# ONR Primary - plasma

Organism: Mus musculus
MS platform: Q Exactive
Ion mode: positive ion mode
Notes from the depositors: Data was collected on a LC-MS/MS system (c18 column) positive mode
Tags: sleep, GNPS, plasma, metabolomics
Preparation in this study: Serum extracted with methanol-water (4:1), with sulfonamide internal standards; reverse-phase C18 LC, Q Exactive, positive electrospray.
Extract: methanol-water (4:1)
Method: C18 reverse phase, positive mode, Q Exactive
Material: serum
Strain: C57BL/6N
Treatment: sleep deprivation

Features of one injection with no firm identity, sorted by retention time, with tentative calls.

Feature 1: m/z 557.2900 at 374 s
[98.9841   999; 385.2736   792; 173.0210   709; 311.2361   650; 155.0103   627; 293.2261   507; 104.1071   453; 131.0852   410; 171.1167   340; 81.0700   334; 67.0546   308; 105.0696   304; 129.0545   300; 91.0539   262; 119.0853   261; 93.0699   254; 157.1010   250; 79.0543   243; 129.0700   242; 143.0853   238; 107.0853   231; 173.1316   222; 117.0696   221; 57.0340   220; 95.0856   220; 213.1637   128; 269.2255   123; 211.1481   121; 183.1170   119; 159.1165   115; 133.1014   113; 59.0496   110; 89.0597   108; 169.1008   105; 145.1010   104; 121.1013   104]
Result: By mass alone: 171.1167 C13H15+, 169.1008 C13H13+, 159.1165 C12H15+, 157.1010 C12H13+, 145.1010 C11H13+, 143.0853 C11H11+, 133.1014 C10H13+, 131.0852 C10H11+, 129.0700 C10H9+, 129.0545 C6H9O3+, 121.1013 C9H13+, 119.0853 C9H11+, 117.0696 C9H9+, 107.0853 C8H11+, 105.0696 C8H9+, 104.1071 C5H14NO+, 95.0856 C7H11+, 93.0699 C7H9+, 91.0539 C7H7+, 89.0597 C4H9O2+, 81.0700 C6H9+, 79.0543 C6H7+, 67.0546 C5H7+, 59.0496 C3H7O+, 57.0340 C3H5O+. Commonly read as 104.1071 (choline), 91.0539 (benzyl or tropylium), though other structures fit. No confident formula. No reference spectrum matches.

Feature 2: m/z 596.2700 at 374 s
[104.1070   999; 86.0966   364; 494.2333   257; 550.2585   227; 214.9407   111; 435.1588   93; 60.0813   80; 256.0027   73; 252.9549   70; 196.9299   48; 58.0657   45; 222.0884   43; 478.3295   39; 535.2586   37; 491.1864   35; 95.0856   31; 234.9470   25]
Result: By mass alone: 104.1070 C5H14NO+, 86.0966 C5H12N+, 60.0813 C3H10N+. Commonly read as 104.1070 (choline), though other structures fit. No confident formula. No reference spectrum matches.

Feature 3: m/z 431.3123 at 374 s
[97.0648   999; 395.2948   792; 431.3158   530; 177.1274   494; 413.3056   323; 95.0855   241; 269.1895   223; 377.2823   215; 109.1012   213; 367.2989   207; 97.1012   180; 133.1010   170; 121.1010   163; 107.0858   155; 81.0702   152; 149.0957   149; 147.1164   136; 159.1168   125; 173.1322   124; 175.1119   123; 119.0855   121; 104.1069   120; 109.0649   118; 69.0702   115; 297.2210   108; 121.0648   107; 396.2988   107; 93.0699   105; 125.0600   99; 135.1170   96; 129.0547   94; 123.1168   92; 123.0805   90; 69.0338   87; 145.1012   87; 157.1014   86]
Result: By mass alone: 173.1322 C13H17+, 159.1168 C12H15+, 157.1014 C12H13+, 147.1164 C11H15+, 145.1012 C11H13+, 135.1170 C10H15+, 133.1010 C10H13+, 129.0547 C6H9O3+, 125.0600 C7H9O2+, 123.1168 C9H15+, 123.0805 C8H11O+, 121.1010 C9H13+, 121.0648 C8H9O+, 119.0855 C9H11+, 109.1012 C8H13+, 109.0649 C7H9O+, 107.0858 C8H11+, 104.1069 C5H14NO+, 97.1012 C7H13+, 97.0648 C6H9O+, 95.0855 C7H11+, 93.0699 C7H9+, 81.0702 C6H9+, 69.0702 C5H9+, 69.0338 C4H5O+. No confident formula. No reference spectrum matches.

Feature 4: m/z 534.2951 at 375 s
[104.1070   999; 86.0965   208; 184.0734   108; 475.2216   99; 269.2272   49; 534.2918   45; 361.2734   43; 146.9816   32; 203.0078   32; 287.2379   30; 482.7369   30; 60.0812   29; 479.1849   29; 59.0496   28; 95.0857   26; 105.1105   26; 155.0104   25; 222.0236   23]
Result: Likely the lipid LPC 16:0 (C24H50NO7P, [M+K]+). Estimated probability 0.79.
Annotated peaks: m/z 534.2918 C24H50KNO7P+ (precursor) | m/z 475.2216 C21H41KO7P+ (C3H9N lost) | m/z 361.2734 C23H37O3+ (CH13KNO4P lost) | m/z 269.2272 C20H29+ | m/z 104.1070 C5H14NO+ | m/z 86.0965 C5H12N+

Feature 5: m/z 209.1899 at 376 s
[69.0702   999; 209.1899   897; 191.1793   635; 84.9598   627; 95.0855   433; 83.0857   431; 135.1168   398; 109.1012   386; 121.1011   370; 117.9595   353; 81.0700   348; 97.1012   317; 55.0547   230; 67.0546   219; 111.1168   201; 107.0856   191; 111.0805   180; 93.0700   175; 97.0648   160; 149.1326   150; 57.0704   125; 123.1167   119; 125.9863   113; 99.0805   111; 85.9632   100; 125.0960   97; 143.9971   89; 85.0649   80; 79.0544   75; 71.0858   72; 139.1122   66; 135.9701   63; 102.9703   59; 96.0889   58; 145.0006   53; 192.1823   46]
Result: Ion C14H25O+, likely [M+H-H2O]+ of C14H26O2; structure open. Estimated probability 0.87.
Annotated peaks: m/z 209.1899 C14H25O+ (precursor) | m/z 191.1793 C14H23+ (H2O lost) | m/z 149.1326 C11H17+ (C3H8O lost) | m/z 139.1122 C9H15O+ (C5H10 lost) | m/z 135.1168 C10H15+ (C4H10O lost) | m/z 125.0960 C8H13O+ (C6H12 lost) | m/z 123.1167 C9H15+ (C5H10O lost) | m/z 121.1011 C9H13+ (C5H12O lost) | m/z 111.1168 C8H15+ (C6H10O lost) | m/z 111.0805 C7H11O+ (C7H14 lost) | m/z 109.1012 C8H13+ (C6H12O lost) | m/z 107.0856 C8H11+ (C6H14O lost) | m/z 99.0805 C6H11O+ (C8H14 lost) | m/z 97.1012 C7H13+ (C7H12O lost) | m/z 97.0648 C6H9O+ (C8H16 lost) | m/z 95.0855 C7H11+ (C7H14O lost) | m/z 93.0700 C7H9+ (C7H16O lost) | m/z 85.0649 C5H9O+ (C9H16 lost) | m/z 83.0857 C6H11+ (C8H14O lost) | m/z 81.0700 C6H9+ (C8H16O lost) | m/z 79.0544 C6H7+ (C8H18O lost) | m/z 71.0858 C5H11+ (C9H14O lost) | m/z 69.0702 C5H9+ (C9H16O lost) | m/z 67.0546 C5H7+ (C9H18O lost) | m/z 57.0704 C4H9+ (C10H16O lost) | m/z 55.0547 C4H7+ (C10H18O lost)

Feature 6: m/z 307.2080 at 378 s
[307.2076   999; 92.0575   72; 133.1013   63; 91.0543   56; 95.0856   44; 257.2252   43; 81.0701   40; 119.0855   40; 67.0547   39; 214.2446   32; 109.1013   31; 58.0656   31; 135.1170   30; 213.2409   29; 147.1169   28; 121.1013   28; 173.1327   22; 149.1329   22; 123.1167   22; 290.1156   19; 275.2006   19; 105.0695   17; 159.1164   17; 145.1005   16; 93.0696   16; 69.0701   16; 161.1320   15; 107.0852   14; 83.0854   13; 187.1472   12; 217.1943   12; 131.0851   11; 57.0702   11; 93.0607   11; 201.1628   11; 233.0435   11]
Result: Best ion formula, uncertain: C19H31OS+. This scan alone may not settle the call. Estimated probability 0.67.
Annotated peaks: m/z 307.2076 C19H31OS+ (precursor) | m/z 217.1943 C16H25+ (C3H6OS lost) | m/z 187.1472 C14H19+ (C5H12OS lost) | m/z 173.1327 C13H17+ (C6H14OS lost) | m/z 161.1320 C12H17+ (C7H14OS lost) | m/z 159.1164 C12H15+ (C7H16OS lost) | m/z 149.1329 C11H17+ (C8H14OS lost) | m/z 147.1169 C11H15+ (C8H16OS lost) | m/z 145.1005 C11H13+ (C8H18OS lost) | m/z 135.1170 C10H15+ (C9H16OS lost) | m/z 133.1013 C10H13+ (C9H18OS lost) | m/z 131.0851 C10H11+ (C9H20OS lost) | m/z 123.1167 C9H15+ (C10H16OS lost) | m/z 121.1013 C9H13+ (C10H18OS lost) | m/z 119.0855 C9H11+ (C10H20OS lost) | m/z 109.1013 C8H13+ (C11H18OS lost) | m/z 107.0852 C8H11+ | m/z 105.0695 C8H9+ | m/z 95.0856 C7H11+ | m/z 93.0696 C7H9+ | m/z 91.0543 C7H7+ | m/z 83.0854 C6H11+ | m/z 81.0701 C6H9+ | m/z 69.0701 C5H9+ | m/z 67.0547 C5H7+ | m/z 57.0702 C4H9+

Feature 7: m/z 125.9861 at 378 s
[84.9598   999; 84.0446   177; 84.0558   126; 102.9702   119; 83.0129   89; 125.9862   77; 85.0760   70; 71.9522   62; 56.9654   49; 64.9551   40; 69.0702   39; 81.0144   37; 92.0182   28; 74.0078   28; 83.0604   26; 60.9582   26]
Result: Reads as inorganic or metal-containing ion. This scan alone may not settle the call. Estimated probability 0.78.

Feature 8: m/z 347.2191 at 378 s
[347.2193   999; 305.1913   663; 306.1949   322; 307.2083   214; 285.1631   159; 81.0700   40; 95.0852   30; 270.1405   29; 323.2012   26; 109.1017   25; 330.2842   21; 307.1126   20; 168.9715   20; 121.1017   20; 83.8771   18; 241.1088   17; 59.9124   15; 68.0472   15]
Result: Best ion formula, uncertain: C19H32NaO4+. Another ion of the same compound would help confirm this. Much of the strong signal is not assigned to this ion.

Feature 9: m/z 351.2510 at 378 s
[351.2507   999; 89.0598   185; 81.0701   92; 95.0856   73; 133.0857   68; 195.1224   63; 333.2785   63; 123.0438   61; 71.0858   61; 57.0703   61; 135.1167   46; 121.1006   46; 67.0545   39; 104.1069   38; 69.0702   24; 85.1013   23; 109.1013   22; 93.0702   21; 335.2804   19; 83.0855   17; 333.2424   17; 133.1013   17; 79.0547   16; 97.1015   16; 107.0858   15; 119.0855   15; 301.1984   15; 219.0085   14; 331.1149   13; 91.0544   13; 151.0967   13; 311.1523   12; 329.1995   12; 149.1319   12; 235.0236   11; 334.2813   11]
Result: Best ion formula, uncertain: C19H36NaO4+. Estimated probability 0.53.
Annotated peaks: m/z 351.2507 C19H36NaO4+ (precursor) | m/z 151.0967 C6H15O4+ | m/z 149.1319 C11H17+ | m/z 135.1167 C10H15+ | m/z 133.1013 C10H13+ | m/z 123.0438 C7H7O2+ | m/z 121.1006 C9H13+ | m/z 119.0855 C9H11+ | m/z 109.1013 C8H13+ | m/z 107.0858 C8H11+ | m/z 97.1015 C7H13+ | m/z 95.0856 C7H11+ | m/z 93.0702 C7H9+ | m/z 91.0544 C7H7+ | m/z 85.1013 C6H13+ | m/z 83.0855 C6H11+ | m/z 81.0701 C6H9+ | m/z 79.0547 C6H7+ | m/z 71.0858 C5H11+ | m/z 69.0702 C5H9+ | m/z 67.0545 C5H7+ | m/z 57.0703 C4H9+

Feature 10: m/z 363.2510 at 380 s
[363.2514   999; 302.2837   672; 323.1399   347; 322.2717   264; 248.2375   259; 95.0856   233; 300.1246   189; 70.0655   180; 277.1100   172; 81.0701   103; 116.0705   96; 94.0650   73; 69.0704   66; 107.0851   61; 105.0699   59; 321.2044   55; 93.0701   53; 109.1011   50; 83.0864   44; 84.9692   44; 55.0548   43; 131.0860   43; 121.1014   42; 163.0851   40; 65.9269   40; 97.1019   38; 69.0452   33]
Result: By mass alone: 131.0860 C10H11+, 121.1014 C9H13+, 116.0705 C5H10NO2+, 109.1011 C8H13+, 107.0851 C8H11+, 105.0699 C8H9+, 95.0856 C7H11+, 94.0650 C6H8N+, 93.0701 C7H9+, 81.0701 C6H9+, 70.0655 C4H8N+, 69.0704 C5H9+, 55.0548 C4H7+. Commonly read as 70.0655 (proline immonium), though other structures fit. No confident formula. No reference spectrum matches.

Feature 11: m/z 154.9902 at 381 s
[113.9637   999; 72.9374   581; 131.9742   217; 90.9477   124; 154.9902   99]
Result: Reads as inorganic or metal-containing ion. Estimated probability 0.80.

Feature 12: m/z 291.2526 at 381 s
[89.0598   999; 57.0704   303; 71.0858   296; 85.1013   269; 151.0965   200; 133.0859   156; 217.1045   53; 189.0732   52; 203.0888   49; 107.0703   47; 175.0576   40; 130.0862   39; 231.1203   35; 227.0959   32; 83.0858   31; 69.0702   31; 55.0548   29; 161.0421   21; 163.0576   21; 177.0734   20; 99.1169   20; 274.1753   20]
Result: Tentatively 2-[2-(2-decoxyethoxy)ethoxy]ethanol, CCCCCCCCCCOCCOCCOCCO or a related isomer (C16H34O4, [M+H]+). Estimated probability 0.53.
Structure candidates for C16H34O4 [M+H]+, most likely first: 2-[2-(2-decoxyethoxy)ethoxy]ethanol, CCCCCCCCCCOCCOCCOCCO 53% | 2-[2-(2-decan-2-yloxyethoxy)ethoxy]ethanol, CCCCCCCCC(C)OCCOCCOCCO 4% | other 43%
Annotated peaks: m/z 151.0965 C6H15O4+ (C10H20 lost) | m/z 107.0703 C4H11O3+ (C12H24O lost) | m/z 85.1013 C6H13+ | m/z 71.0858 C5H11+ | m/z 57.0704 C4H9+

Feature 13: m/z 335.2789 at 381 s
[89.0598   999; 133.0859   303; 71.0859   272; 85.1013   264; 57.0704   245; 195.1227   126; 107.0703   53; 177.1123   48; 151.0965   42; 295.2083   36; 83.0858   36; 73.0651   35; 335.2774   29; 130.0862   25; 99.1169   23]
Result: Tentatively 2-[2-[2-(2-decoxyethoxy)ethoxy]ethoxy]ethanol, CCCCCCCCCCOCCOCCOCCOCCO or a related isomer (C18H38O5, [M+H]+). Class: Organooxygen compounds. Estimated probability 0.70.
Structure candidates for C18H38O5 [M+H]+, most likely first: 2-[2-[2-(2-decoxyethoxy)ethoxy]ethoxy]ethanol, CCCCCCCCCCOCCOCCOCCOCCO 70% | other 30%
Annotated peaks: m/z 335.2774 C18H39O5+ (precursor) | m/z 195.1227 C8H19O5+ (C10H20 lost) | m/z 151.0965 C6H15O4+ (C12H24O lost) | m/z 107.0703 C4H11O3+ | m/z 85.1013 C6H13+ | m/z 71.0859 C5H11+ | m/z 57.0704 C4H9+

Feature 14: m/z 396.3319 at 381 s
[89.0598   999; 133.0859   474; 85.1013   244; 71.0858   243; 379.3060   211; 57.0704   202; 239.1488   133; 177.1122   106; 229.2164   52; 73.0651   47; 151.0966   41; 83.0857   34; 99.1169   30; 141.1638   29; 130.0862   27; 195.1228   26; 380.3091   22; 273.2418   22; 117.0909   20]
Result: Tentatively 2-[2-[2-[2-(2-decoxyethoxy)ethoxy]ethoxy]ethoxy]ethanol, CCCCCCCCCCOCCOCCOCCOCCOCCO or a related isomer (C20H42O6, [M+NH4]+). Estimated probability 0.53.
Structure candidates for C20H42O6 [M+NH4]+, most likely first: 2-[2-[2-[2-(2-decoxyethoxy)ethoxy]ethoxy]ethoxy]ethanol, CCCCCCCCCCOCCOCCOCCOCCOCCO 53% | CCCCC(C)CCCCOCCOCCOCCOCCOCCO 6% | CCCCCCC(C)CCOCCOCCOCCOCCOCCO 5% | CC(C)CCCCCCCOCCOCCOCCOCCOCCO 4% | CCCCCC(C)CCCOCCOCCOCCOCCOCCO 4% | other 28%
Annotated peaks: m/z 379.3060 C20H43O6+ (NH3 lost) | m/z 239.1488 C10H23O6+ (C10H23N lost) | m/z 177.1122 C8H17O4+ | m/z 151.0966 C6H15O4+ | m/z 133.0859 C6H13O3+ | m/z 89.0598 C4H9O2+ | m/z 85.1013 C6H13+ | m/z 73.0651 C4H9O+ | m/z 71.0858 C5H11+ | m/z 57.0704 C4H9+

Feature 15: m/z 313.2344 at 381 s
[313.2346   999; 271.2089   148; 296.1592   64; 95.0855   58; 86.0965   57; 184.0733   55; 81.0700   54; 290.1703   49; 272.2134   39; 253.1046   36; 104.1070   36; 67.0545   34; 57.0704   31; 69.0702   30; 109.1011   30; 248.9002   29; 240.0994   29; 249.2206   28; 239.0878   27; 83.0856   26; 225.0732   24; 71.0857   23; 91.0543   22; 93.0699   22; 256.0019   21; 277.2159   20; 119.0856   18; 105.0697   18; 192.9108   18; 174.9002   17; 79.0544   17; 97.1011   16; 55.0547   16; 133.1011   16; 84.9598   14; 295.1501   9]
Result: By mass alone: 109.1011 C8H13+, 105.0697 C8H9+, 104.1070 C5H14NO+, 97.1011 C7H13+, 95.0855 C7H11+, 93.0699 C7H9+, 91.0543 C7H7+, 86.0965 C5H12N+, 83.0856 C6H11+, 81.0700 C6H9+, 79.0544 C6H7+, 71.0857 C5H11+, 69.0702 C5H9+, 67.0545 C5H7+, 57.0704 C4H9+, 55.0547 C4H7+. Commonly read as 104.1070 (choline), 91.0543 (benzyl or tropylium), though other structures fit. No confident formula. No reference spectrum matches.
